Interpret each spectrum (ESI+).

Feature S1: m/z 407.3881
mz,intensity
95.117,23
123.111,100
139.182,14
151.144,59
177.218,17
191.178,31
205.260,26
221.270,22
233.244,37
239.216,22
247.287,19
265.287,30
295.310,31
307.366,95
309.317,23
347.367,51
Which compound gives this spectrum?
The ion is C27H51O2+. A better scan would help confirm this. RT = 35.6 min

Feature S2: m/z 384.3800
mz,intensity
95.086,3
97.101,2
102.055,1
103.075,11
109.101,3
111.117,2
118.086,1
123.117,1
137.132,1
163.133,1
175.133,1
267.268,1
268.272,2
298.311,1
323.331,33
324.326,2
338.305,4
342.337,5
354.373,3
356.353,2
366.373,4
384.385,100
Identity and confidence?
Tentative composition C24H50NO2+. RT = 35.5 min.
Peak formulas, by exact mass: 95.086 C7H11+; 97.101 C7H13+; 103.075 C5H11O2+; 109.101 C8H13+; 111.117 C8H15+; 323.331 C22H43O+ (C2H7NO lost); 324.326 C21H42NO+ (C3H8O lost); 342.337 C21H44NO2+ (C3H6 lost); 354.373 C23H48NO+ (CH2O lost); 356.353 C22H46NO2+ (C2H4 lost); 366.373 C24H48NO+ (H2O lost); 384.385 C24H50NO2+ (precursor)

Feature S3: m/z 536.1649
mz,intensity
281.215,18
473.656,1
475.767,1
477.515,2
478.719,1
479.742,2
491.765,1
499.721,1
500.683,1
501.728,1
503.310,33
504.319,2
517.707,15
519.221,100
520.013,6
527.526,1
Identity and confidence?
Reads as siloxane background ion. A better scan would help confirm this. RT = 35.6 min

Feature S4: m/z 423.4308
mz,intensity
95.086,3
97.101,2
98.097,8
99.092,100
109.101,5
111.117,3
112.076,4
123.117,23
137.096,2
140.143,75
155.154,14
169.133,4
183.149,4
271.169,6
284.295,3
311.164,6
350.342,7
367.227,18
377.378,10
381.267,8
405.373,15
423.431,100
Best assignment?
[M+H]+ of C27H54N2O; a weak lead is N-(2,2,6,6-tetramethylpiperidin-4-yl)octadecanamide, CCCCCCCCCCCCCCCCCC(=O)NC1CC(C)(C)NC(C)(C)C1 or something close to it. RT = 35.3 min.
Peak formulas, by exact mass: 98.097 C6H12N+; 99.092 C5H11N2+; 109.101 C8H13+; 112.076 C6H10NO+; 123.117 C9H15+; 140.143 C9H18N+; 155.154 C9H19N2+; 350.342 C23H44NO+ (C4H11N lost); 377.378 C26H49O+ (CH6N2 lost); 423.431 C27H55N2O+ (precursor)
Structure candidates for C27H54N2O [M+H]+, most likely first: N-(2,2,6,6-tetramethylpiperidin-4-yl)octadecanamide, CCCCCCCCCCCCCCCCCC(=O)NC1CC(C)(C)NC(C)(C)C1: 64%; not listed: 36%

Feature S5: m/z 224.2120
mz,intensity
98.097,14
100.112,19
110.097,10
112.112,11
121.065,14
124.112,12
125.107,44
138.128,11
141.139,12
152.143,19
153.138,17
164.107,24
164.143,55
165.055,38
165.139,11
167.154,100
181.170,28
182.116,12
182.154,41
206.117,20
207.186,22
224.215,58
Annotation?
Tentative composition C13H26N3+. This spectrum alone may not be enough to confirm it. RT = 35.1 min.
Peak formulas, by exact mass: 98.097 C6H12N+; 100.112 C6H14N+; 110.097 C7H12N+; 112.112 C7H14N+; 124.112 C8H14N+; 125.107 C7H13N2+ (C6H13N lost); 138.128 C9H16N+ (C4H10N2 lost); 141.139 C8H17N2+ (C5H9N lost); 152.143 C10H18N+ (C3H8N2 lost); 153.138 C9H17N2+ (C4H9N lost); 164.143 C11H18N+ (C2H8N2 lost); 165.139 C10H17N2+ (C3H9N lost); 167.154 C10H19N2+ (C3H7N lost); 181.170 C11H21N2+ (C2H5N lost); 207.186 C13H23N2+ (NH3 lost); 224.215 C13H26N3+ (precursor)

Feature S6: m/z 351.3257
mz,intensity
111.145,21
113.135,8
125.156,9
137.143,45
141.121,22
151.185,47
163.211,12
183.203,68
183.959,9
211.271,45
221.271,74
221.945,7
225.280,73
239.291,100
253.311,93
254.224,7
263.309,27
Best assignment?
The ion is C23H43O2+. A better scan would help confirm this. Much of the strong signal is not assigned to this ion. RT = 35.5 min

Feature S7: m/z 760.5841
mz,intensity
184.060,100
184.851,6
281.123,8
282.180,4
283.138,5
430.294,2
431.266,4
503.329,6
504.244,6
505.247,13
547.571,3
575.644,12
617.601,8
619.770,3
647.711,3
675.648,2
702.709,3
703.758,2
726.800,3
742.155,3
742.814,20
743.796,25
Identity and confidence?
Tentative composition C42H83NO8P+. RT = 34.4 min.
Peak formulas, by exact mass: 184.060 C8H10NO4+

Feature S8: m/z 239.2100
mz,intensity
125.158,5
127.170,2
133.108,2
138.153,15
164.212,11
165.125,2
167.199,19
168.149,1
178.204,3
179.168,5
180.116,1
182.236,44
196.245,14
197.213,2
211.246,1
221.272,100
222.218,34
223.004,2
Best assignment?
The ion is C14H27N2O+. A better scan would help confirm this. Much of the strong signal is not assigned to this ion. RT = 34.4 min

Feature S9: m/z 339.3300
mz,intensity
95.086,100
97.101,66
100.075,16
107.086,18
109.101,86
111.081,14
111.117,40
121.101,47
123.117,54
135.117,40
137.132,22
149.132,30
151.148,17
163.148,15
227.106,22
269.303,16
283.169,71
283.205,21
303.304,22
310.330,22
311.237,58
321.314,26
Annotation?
Low-mass fragments fit 137.132 C10H17+, 135.117 C10H15+, 123.117 C9H15+, 121.101 C9H13+, 111.117 C8H15+, 109.101 C8H13+, 107.086 C8H11+, 97.101 C7H13+, 95.086 C7H11+. No formula scored well. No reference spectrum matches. RT = 34.5 min

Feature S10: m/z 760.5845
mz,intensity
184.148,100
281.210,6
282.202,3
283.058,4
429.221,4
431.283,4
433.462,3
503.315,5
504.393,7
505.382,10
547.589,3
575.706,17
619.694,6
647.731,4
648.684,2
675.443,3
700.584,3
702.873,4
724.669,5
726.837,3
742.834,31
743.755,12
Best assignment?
The ion is C42H83NO8P+. A better scan would help confirm this. Much of the strong signal is not assigned to this ion. RT = 35.5 min

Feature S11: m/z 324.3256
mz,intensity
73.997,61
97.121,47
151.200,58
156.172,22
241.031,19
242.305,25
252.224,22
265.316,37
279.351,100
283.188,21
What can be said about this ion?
Tentative composition C21H42NO+. A better scan would help confirm this. Much of the strong signal is not assigned to this ion. RT = 35.2 min

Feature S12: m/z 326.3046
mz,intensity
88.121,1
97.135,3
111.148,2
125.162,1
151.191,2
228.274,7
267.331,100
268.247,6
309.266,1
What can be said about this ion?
The ion is C20H40NO2+. A better scan would help confirm this. Much of the strong signal is not assigned to this ion. RT = 34.9 min

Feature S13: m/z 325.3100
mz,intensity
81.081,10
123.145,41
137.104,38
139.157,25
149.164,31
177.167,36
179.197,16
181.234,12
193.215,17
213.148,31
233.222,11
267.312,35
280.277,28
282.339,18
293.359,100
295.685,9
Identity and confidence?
The ion is C21H41O2+. A better scan would help confirm this. Much of the strong signal is not assigned to this ion. RT = 35.0 min

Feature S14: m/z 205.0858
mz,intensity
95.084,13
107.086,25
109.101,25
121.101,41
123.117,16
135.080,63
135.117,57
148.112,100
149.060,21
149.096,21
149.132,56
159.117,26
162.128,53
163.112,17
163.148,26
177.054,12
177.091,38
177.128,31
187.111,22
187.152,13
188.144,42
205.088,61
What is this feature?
Tentative composition C12H13O3+. This spectrum alone may not be enough to confirm it. RT = 35.1 min

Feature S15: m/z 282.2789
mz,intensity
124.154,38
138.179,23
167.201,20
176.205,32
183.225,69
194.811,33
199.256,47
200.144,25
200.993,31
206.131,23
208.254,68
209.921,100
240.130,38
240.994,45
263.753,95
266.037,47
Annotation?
Tentative composition C18H36NO+. Much of the strong signal is not assigned to this ion. RT = 34.9 min

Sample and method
Source: Homo sapiens
MS platform: LTQ Orbitrap Velos
Study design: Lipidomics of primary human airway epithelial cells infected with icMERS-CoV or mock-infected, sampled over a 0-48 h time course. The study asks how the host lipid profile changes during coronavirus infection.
This injection: method: lipidomics LC-MS/MS positive mode, HSS T3 column, LTQ Orbitrap Velos; time: 48 h; material: primary human airway epithelial cells; treatment: icMERS-CoV infection
Data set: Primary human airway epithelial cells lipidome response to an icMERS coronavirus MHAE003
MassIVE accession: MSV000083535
